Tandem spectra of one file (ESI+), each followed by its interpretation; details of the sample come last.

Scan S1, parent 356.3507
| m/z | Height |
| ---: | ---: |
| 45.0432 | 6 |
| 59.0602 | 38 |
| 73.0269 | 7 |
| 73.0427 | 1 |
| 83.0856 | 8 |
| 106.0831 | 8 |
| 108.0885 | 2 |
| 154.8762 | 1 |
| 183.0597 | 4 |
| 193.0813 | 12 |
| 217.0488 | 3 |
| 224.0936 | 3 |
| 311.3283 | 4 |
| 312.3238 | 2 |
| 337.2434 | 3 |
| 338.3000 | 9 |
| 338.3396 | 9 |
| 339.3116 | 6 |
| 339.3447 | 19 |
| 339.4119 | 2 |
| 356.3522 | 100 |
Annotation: Neutral losses: H2O to 338.3396. Fragments with one fitting formula: 83.0856 C6H11+, 59.0602 C2H7N2+. RT = 6838 s

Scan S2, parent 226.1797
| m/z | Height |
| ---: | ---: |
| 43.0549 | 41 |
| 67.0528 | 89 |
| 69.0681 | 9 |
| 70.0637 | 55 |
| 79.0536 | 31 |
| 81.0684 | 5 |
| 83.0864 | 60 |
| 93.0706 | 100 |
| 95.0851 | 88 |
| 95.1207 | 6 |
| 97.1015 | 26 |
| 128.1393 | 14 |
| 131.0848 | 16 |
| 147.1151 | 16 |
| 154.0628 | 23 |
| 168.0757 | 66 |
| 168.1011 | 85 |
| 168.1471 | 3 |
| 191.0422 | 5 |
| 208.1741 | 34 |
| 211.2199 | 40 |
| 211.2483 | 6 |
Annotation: Tentative composition C13H24NO2+. Estimated probability 0.79. RT = 6969 s.
Peaks: 168.1011: C9H14NO2+ (C4H10 lost); 131.0848: C10H11+ (C3H13NO2 lost); 97.1015: C7H13+; 95.0851: C7H11+; 93.0706: C7H9+; 83.0864: C6H11+; 79.0536: C6H7+; 43.0549: C3H7+

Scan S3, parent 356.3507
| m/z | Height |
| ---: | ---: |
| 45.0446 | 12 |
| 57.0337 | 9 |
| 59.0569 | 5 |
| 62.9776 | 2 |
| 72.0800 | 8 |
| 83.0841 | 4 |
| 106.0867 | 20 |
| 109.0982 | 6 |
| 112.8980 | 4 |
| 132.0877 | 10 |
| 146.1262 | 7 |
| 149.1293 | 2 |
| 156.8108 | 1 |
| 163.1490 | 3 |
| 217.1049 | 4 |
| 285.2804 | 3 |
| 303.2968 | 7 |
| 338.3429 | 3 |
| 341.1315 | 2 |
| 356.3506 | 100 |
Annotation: Tentative composition C22H46NO2+. This scan alone may not settle the call. RT = 7024 s

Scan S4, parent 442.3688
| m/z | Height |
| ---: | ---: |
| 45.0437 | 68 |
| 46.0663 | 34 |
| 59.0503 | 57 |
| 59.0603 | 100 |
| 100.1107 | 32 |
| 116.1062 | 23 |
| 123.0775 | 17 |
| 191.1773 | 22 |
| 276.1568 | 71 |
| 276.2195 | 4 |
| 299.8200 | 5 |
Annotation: Fragments with one fitting formula: 59.0603 C2H7N2+, 46.0663 C2H8N+. RT = 7109 s

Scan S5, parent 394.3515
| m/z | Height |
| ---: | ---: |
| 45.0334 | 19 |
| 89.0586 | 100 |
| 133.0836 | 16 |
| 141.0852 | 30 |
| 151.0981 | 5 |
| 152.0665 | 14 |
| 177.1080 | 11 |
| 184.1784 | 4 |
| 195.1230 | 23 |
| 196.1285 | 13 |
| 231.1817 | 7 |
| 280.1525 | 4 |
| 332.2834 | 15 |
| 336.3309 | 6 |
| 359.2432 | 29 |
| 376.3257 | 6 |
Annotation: C21H48NO5+; most likely C21H44O5 as [M+NH4]+. No structure assigned. Likely class: Organooxygen compounds. This scan alone may not settle the call. Estimated probability 0.91. RT = 7124 s.
Peaks: 195.1230: C8H19O5+; 45.0334: C2H5O+
Possible structures for C21H44O5 [M+NH4]+ (probability): 2-[2-[2-(2-tridecoxyethoxy)ethoxy]ethoxy]ethanol, CCCCCCCCCCCCCOCCOCCOCCOCCO 12%; 2-[2-[2-(2-tridecan-7-yloxyethoxy)ethoxy]ethoxy]ethanol, CCCCCCC(CCCCCC)OCCOCCOCCOCCO 6%; CCCCCCCCCCCC(C)OCCOCCOCCOCCO (in silico) 4%; not listed 78%

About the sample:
Organism: Homo sapiens
Instrument: 6545 Q-TOF LC/MS
Sample: dose: 10 uL injection
Dataset: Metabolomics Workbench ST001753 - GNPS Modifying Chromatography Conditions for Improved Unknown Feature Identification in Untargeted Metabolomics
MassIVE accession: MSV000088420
